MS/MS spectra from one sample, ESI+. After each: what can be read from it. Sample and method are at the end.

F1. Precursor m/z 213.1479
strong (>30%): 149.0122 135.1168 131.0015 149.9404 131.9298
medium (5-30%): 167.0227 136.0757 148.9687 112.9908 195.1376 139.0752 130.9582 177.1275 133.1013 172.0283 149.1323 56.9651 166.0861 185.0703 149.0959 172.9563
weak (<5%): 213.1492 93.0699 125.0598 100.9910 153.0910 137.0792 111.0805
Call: Ion C12H21O3+, likely [M+H]+ of C12H20O3; structure open. Much of the strong signal is not assigned to this ion. It comes off at 3.3 min.

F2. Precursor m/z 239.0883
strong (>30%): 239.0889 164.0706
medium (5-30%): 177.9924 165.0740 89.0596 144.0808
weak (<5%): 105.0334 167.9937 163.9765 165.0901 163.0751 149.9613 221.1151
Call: Ion formula probably C10H16NaO5+. This spectrum alone may not be enough to confirm it. It comes off at 3.3 min.

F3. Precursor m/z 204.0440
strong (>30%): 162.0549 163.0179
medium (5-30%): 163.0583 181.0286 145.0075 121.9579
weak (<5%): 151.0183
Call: Composition C14H6NO+; not identified further. May be an in-source fragment. Much of the strong signal is not assigned to this ion. It comes off at 3.3 min.

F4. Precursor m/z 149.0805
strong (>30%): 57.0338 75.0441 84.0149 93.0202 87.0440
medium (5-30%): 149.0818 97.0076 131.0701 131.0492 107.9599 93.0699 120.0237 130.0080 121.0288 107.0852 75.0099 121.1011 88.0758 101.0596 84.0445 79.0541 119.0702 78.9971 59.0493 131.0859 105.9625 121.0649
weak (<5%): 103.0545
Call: Composition C6H13O4+; not identified further. It comes off at 3.4 min.

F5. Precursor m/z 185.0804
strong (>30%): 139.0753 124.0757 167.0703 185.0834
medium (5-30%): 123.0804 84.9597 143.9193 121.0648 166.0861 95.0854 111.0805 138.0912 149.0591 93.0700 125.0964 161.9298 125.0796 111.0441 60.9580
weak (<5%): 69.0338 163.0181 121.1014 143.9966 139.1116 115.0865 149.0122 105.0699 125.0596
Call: Ion C9H13O4+, likely [M+H]+ of C9H12O4; structure open. Estimated probability 0.82. It comes off at 3.3 min.
Assigned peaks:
  167.0703: C9H11O3+
  149.0591: C9H9O2+
  139.0753: C8H11O2+
  125.0596: C7H9O2+
  123.0804: C8H11O+
  121.0648: C8H9O+
  111.0805: C7H11O+
  111.0441: C6H7O2+
  105.0699: C8H9+
  95.0854: C7H11+
  93.0700: C7H9+
  69.0338: C4H5O+

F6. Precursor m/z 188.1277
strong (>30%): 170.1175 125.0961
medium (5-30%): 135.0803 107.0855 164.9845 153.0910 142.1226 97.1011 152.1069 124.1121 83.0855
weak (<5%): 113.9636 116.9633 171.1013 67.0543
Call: Tentatively 9-amino-9-oxononanoic acid, NC(=O)CCCCCCCC(=O)O (C9H17NO3, [M+H]+). Estimated probability 0.52. It comes off at 3.3 min.
Candidates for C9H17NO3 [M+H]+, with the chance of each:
  9-amino-9-oxononanoic acid, NC(=O)CCCCCCCC(=O)O 0.52
  8-amino-7-oxononanoic acid, CC(N)C(=O)CCCCCC(=O)O 0.07
  8-amino-2-methyl-8-oxooctanoic acid, CC(CCCCCC(N)=O)C(=O)O 0.05
  not listed 0.36
Assigned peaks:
  170.1175: C9H16NO2+
  153.0910: C9H13O2+
  152.1069: C9H14NO+
  142.1226: C8H16NO+
  135.0803: C9H11O+
  125.0961: C8H13O+
  124.1121: C8H14N+
  107.0855: C8H11+
  97.1011: C7H13+
  83.0855: C6H11+

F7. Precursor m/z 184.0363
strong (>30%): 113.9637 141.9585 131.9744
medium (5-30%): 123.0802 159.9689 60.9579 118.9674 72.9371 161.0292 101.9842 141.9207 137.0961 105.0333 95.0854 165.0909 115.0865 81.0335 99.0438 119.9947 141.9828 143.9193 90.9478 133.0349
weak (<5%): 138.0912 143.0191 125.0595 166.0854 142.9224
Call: Likely inorganic or metal-containing ion. Estimated probability 0.80. It comes off at 3.2 min.

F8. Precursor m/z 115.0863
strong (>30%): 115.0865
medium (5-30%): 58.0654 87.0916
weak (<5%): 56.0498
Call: Tentatively 1,3-Dimethyl-2-imidazolidinone, CN1CCN(C)C1=O (C5H10N2O, [M+H]+). Estimated probability 0.68. It comes off at 3.4 min.
Candidates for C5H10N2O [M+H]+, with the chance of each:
  1,3-Dimethyl-2-imidazolidinone, CN1CCN(C)C1=O 0.68
  1-methylpiperazin-2-one, CN1CCNCC1=O 0.07
  not listed 0.25
Assigned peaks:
  115.0865: precursor
  87.0916: C4H11N2+
  58.0654: C3H8N+
  56.0498: C3H6N+

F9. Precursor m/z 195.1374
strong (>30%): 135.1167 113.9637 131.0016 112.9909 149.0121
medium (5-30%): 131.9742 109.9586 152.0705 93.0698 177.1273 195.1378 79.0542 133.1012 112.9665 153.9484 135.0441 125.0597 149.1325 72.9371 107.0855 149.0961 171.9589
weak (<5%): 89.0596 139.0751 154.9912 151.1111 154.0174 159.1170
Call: Ion C12H19O2+, likely [M+H]+ of C12H18O2; structure open. Much of the strong signal is not assigned to this ion. It comes off at 3.3 min.

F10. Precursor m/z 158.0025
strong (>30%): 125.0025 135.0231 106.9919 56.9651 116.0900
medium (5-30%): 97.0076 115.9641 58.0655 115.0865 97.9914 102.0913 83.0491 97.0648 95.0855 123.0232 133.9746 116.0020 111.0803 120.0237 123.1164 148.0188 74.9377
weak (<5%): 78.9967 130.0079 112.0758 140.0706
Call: Probably not a sample metabolite as such: calcium adduct ion, CaC6H4N3+. Estimated probability 0.63. It comes off at 3.4 min.

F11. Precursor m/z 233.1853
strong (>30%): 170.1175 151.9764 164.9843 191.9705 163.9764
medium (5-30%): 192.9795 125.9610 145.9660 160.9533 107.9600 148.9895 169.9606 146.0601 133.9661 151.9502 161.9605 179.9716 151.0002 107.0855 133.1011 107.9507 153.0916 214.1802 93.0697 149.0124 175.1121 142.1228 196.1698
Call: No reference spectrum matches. Formula: undetermined. Small ions: 142.1228 C8H16NO+. It comes off at 3.3 min.

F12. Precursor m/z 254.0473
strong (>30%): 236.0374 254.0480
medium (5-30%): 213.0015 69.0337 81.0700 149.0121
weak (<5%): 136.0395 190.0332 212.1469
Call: Ion formula probably C11H12NO4S+. Estimated probability 0.80. It comes off at 3.3 min.
Assigned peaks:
  254.0480: precursor
  236.0374: C11H10NO3S+
  136.0395: C7H6NO2+
  81.0700: C6H9+
  69.0337: C4H5O+

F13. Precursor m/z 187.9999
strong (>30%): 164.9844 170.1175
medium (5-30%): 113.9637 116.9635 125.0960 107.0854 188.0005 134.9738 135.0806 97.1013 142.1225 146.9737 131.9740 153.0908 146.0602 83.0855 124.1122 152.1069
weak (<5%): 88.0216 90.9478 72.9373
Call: Probably not a sample metabolite as such: iron adduct ion, FeC5H10NO3+. Estimated probability 0.74. It comes off at 3.3 min.

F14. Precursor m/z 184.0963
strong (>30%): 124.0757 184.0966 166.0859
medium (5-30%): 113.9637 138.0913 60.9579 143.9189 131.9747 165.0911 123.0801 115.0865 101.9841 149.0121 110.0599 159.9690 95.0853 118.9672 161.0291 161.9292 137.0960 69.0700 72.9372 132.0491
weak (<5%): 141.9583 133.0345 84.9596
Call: Ion C9H14NO3+, likely [M+H]+ of C9H13NO3; structure open. Estimated probability 0.85. It comes off at 3.3 min.
Assigned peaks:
  184.0966: precursor
  166.0859: C9H12NO2+
  138.0913: C8H12NO+
  124.0757: C7H10NO+
  123.0801: C8H11O+
  110.0599: C6H8NO+
  95.0853: C7H11+
  69.0700: C5H9+

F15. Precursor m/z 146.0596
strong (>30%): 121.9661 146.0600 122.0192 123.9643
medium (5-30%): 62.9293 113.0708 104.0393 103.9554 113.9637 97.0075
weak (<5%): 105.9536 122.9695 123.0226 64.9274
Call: Ion formula probably C9H8NO+. May be an in-source fragment. Much of the strong signal is not assigned to this ion. It comes off at 3.3 min.

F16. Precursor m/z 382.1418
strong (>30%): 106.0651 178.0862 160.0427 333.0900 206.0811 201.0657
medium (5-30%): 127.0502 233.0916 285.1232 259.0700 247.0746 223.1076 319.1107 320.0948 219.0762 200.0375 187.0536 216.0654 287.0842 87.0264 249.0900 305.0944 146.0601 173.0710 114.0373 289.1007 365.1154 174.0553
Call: Ion C17H24N3O5S+, likely [M+H]+ of C17H23N3O5S; structure open. Estimated probability 0.81. It comes off at 3.3 min.
Candidates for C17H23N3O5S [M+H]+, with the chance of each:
  COC(=O)C(NC(=O)C(N)c1ccccc1)C1NC(C(=O)O)C(C)(C)S1 (in silico) 0.14
  not listed 0.86
Assigned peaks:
  365.1154: C17H21N2O5S+
  333.0900: C16H17N2O4S+
  320.0948: C16H18NO4S+
  319.1107: C16H19N2O3S+
  305.0944: C15H17N2O3S+
  289.1007: C15H17N2O2S+
  287.0842: C15H15N2O2S+
  285.1232: C16H17N2O3+
  249.0900: C9H17N2O4S+
  247.0746: C9H15N2O4S+
  233.0916: C12H13N2O3+
  223.1076: C11H15N2O3+
  219.0762: C11H11N2O3+
  206.0811: C11H12NO3+
  201.0657: C11H9N2O2+
  200.0375: C8H10NO3S+
  178.0862: C10H12NO2+
  174.0553: C10H8NO2+
  173.0710: C10H9N2O+
  160.0427: C6H10NO2S+
  146.0601: C9H8NO+
  127.0502: C5H7N2O2+
  114.0373: C5H8NS+
  106.0651: C7H8N+
  87.0264: C4H7S+

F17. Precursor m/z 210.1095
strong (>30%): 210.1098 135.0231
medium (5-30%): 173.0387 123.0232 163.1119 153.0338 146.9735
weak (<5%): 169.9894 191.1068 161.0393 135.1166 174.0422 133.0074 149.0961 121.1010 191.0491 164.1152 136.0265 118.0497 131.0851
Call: Composition C9H17NNaO3+; not identified further. Another ion of the same compound would help confirm this. It comes off at 3.3 min.

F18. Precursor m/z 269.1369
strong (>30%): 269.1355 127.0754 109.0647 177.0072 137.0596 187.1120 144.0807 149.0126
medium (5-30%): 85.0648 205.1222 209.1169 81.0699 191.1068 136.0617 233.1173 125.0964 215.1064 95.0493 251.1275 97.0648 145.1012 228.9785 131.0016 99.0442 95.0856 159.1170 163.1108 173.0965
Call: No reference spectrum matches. Formula: undetermined. Neutral losses: 2 H2O to 233.1173, 3 H2O to 215.1064, C2H4O2 to 209.1169, CH2O2 + H2O to 205.1222. Small ions: 159.1170 C12H15+, 145.1012 C11H13+, 144.0807 C10H10N+, 136.0617 C5H6N5+, 127.0754 C7H11O2+, 125.0964 C8H13O+, 109.0647 C7H9O+, 99.0442 C5H7O2+, 97.0648 C6H9O+, 95.0856 C7H11+, 95.0493 C6H7O+, 85.0648 C5H9O+, 81.0699 C6H9+. Commonly read as 136.0617 (protonated adenine), though other structures fit. It comes off at 3.3 min.

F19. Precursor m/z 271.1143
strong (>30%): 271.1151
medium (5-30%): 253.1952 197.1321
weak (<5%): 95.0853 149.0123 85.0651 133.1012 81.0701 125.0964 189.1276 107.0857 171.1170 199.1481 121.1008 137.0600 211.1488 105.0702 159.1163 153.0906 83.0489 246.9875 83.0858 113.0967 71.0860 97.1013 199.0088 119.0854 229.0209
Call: Ion formula probably C11H20NaO6+. Another ion of the same compound would help confirm this. Estimated probability 0.81. It comes off at 3.4 min.
Assigned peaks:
  271.1151: precursor
  153.0906: C9H13O2+
  137.0600: C8H9O2+
  133.1012: C10H13+
  125.0964: C8H13O+
  121.1008: C9H13+
  119.0854: C9H11+
  113.0967: C7H13O+
  107.0857: C8H11+
  105.0702: C8H9+
  97.1013: C7H13+
  95.0853: C7H11+
  85.0651: C5H9O+
  83.0858: C6H11+
  83.0489: C5H7O+
  81.0701: C6H9+
  71.0860: C5H11+

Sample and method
Species: Ceratotherium simum
Instrument: Q Exactive
Preparation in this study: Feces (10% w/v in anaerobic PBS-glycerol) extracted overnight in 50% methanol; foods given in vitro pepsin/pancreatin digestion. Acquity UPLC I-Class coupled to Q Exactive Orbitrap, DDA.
Method: LC-MS/MS, Q Exactive, DDA
Extract: 50% methanol
Material: feces
Title: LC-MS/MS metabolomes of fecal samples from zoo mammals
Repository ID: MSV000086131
